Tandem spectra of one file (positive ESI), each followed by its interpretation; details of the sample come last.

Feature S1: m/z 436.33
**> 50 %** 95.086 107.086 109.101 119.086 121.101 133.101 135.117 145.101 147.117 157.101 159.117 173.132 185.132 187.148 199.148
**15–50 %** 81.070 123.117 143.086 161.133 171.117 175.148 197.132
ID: By mass alone: 171.117 C13H15+, 157.101 C12H13+, 143.086 C11H11+, 119.086 C9H11+, 109.101 C8H13+, 107.086 C8H11+, 95.086 C7H11+, 81.070 C6H9+. It comes off at 4.4 min.

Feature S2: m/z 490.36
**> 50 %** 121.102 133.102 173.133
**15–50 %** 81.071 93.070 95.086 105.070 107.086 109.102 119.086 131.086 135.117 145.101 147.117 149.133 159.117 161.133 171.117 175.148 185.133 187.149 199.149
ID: Composition C30H49O5+; not identified further. The selected precursor is its M+1 isotope peak. Estimated probability 0.91. It comes off at 4.2 min.

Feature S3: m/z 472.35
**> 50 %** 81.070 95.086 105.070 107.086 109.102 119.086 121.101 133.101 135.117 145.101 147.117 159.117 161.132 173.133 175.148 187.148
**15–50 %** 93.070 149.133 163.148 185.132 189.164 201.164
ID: Composition C30H47O4+; not identified further. The selected precursor is its M+1 isotope peak. Estimated probability 0.96. It comes off at 4.3 min.

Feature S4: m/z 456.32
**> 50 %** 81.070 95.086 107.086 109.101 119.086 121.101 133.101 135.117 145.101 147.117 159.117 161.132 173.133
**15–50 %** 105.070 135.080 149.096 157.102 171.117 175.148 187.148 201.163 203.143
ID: By mass alone: 171.117 C13H15+, 157.102 C12H13+, 149.096 C10H13O+, 119.086 C9H11+, 109.101 C8H13+, 107.086 C8H11+, 105.070 C8H9+, 95.086 C7H11+, 81.070 C6H9+. It comes off at 4.3 min.

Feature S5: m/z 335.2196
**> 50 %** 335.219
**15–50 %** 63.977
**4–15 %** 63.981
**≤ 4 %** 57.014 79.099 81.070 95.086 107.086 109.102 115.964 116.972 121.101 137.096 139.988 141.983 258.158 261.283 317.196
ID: By mass alone: 109.102 C8H13+, 107.086 C8H11+, 95.086 C7H11+, 81.070 C6H9+. It comes off at 4.2 min.

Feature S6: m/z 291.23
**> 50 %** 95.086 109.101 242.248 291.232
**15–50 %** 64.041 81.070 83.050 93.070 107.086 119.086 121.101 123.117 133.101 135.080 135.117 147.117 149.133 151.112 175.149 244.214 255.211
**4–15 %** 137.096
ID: By mass alone: 135.080 C9H11O+, 119.086 C9H11+, 109.101 C8H13+, 95.086 C7H11+, 83.050 C5H7O+, 81.070 C6H9+. It comes off at 4.4 min.

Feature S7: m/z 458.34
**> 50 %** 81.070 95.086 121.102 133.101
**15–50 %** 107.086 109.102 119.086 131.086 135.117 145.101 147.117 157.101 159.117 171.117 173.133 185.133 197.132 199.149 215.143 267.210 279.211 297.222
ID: By mass alone: 171.117 C13H15+, 157.101 C12H13+, 119.086 C9H11+, 109.102 C8H13+, 107.086 C8H11+, 95.086 C7H11+, 81.070 C6H9+. It comes off at 4.1 min.

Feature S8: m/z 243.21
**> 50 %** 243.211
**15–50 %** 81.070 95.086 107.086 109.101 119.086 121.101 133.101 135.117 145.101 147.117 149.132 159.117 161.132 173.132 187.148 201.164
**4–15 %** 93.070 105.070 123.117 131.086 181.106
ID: By mass alone: 119.086 C9H11+, 109.101 C8H13+, 107.086 C8H11+, 105.070 C8H9+, 95.086 C7H11+, 93.070 C7H9+, 81.070 C6H9+. It comes off at 4.3 min.

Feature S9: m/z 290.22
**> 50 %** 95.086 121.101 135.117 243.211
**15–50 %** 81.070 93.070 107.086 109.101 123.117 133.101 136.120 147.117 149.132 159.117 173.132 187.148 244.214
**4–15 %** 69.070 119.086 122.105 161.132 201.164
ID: Tentative composition C19H29O2+. The selected precursor is its M+1 isotope peak. Estimated probability 0.88. It comes off at 4.3 min.

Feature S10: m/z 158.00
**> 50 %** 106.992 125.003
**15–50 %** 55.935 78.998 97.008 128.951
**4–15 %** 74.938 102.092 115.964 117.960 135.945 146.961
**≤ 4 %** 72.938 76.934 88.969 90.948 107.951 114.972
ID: Likely inorganic or metal-containing ion. A better scan would help confirm this. Estimated probability 0.78. It comes off at 4.2 min.

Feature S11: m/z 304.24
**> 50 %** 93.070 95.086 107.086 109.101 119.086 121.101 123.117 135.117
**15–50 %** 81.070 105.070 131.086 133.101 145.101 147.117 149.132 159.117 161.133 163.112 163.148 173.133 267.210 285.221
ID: By mass alone: 119.086 C9H11+, 109.101 C8H13+, 107.086 C8H11+, 105.070 C8H9+, 95.086 C7H11+, 93.070 C7H9+, 81.070 C6H9+. It comes off at 4.2 min.

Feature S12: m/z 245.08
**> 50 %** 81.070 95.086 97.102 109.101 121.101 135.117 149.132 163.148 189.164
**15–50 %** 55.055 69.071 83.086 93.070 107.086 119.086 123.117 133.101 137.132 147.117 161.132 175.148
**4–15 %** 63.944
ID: By mass alone: 119.086 C9H11+, 109.101 C8H13+, 107.086 C8H11+, 95.086 C7H11+, 93.070 C7H9+, 83.086 C6H11+, 81.070 C6H9+, 69.071 C5H9+, 55.055 C4H7+. It comes off at 4.2 min.

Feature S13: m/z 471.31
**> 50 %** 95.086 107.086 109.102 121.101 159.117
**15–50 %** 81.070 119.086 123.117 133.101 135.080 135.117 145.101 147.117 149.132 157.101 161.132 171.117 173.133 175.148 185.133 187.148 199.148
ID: By mass alone: 171.117 C13H15+, 157.101 C12H13+, 119.086 C9H11+, 109.102 C8H13+, 107.086 C8H11+, 95.086 C7H11+, 81.070 C6H9+. It comes off at 4.4 min.

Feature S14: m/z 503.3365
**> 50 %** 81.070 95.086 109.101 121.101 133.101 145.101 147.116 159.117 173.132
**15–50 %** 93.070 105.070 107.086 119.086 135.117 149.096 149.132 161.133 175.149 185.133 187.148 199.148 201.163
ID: By mass alone: 119.086 C9H11+, 109.101 C8H13+, 107.086 C8H11+, 105.070 C8H9+, 95.086 C7H11+, 93.070 C7H9+, 81.070 C6H9+. It comes off at 4.3 min.

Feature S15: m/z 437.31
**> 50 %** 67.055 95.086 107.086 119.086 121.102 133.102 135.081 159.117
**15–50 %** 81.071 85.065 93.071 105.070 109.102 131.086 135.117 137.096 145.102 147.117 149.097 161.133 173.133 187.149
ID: By mass alone: 149.097 C10H13O+, 137.096 C9H13O+, 135.081 C9H11O+, 119.086 C9H11+, 109.102 C8H13+, 107.086 C8H11+, 105.070 C8H9+, 95.086 C7H11+, 93.071 C7H9+, 85.065 C5H9O+, 81.071 C6H9+, 67.055 C5H7+. It comes off at 4.4 min.

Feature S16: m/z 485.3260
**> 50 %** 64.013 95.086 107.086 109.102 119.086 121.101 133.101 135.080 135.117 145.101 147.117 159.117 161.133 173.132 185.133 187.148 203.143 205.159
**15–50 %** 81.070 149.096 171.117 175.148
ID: By mass alone: 171.117 C13H15+, 149.096 C10H13O+, 135.080 C9H11O+, 119.086 C9H11+, 109.102 C8H13+, 107.086 C8H11+, 95.086 C7H11+, 81.070 C6H9+. It comes off at 4.3 min.

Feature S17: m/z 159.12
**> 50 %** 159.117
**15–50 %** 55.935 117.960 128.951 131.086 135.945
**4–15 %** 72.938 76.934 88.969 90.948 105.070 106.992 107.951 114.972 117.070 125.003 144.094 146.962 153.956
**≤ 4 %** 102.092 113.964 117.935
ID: Unknown. It comes off at 4.1 min.

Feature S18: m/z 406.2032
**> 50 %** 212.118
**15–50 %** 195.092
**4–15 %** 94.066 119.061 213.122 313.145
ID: By mass alone: 119.061 C7H7N2+, 94.066 C6H8N+. It comes off at 4.1 min.

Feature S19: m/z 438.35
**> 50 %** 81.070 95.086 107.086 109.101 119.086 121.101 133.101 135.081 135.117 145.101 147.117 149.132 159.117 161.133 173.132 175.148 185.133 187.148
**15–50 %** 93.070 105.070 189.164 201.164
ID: By mass alone: 135.081 C9H11O+, 119.086 C9H11+, 109.101 C8H13+, 107.086 C8H11+, 105.070 C8H9+, 95.086 C7H11+, 93.070 C7H9+, 81.070 C6H9+. It comes off at 4.2 min.

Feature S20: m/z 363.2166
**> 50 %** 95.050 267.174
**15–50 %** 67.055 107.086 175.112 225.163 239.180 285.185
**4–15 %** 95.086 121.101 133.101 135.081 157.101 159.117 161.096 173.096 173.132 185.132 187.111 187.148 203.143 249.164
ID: By mass alone: 157.101 C12H13+, 135.081 C9H11O+, 107.086 C8H11+, 95.086 C7H11+, 95.050 C6H7O+, 67.055 C5H7+. It comes off at 4.4 min.

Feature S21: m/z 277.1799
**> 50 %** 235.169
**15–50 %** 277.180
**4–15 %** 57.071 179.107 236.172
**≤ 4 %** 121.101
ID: By mass alone: 57.071 C4H9+. It comes off at 4.4 min.

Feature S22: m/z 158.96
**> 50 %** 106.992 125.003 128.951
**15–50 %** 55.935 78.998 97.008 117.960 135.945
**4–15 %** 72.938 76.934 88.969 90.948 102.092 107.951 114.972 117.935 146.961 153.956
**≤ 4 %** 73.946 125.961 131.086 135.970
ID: Likely calcium adduct ion: CaC4H2NO2Na+. Estimated probability 0.69. It comes off at 4.3 min.

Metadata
Species: Euphorbiaceae
Mass spectrometer: Q-Exactive Plus
Preparation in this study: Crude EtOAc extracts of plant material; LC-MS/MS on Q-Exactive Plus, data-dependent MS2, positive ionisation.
Setting: New Caledonia
Extract: ethyl acetate
Method: Q-Exactive Plus, ddMS2, positive mode
Material: plant crude extract
Study: New Caledonian Euphorbiaceae part2
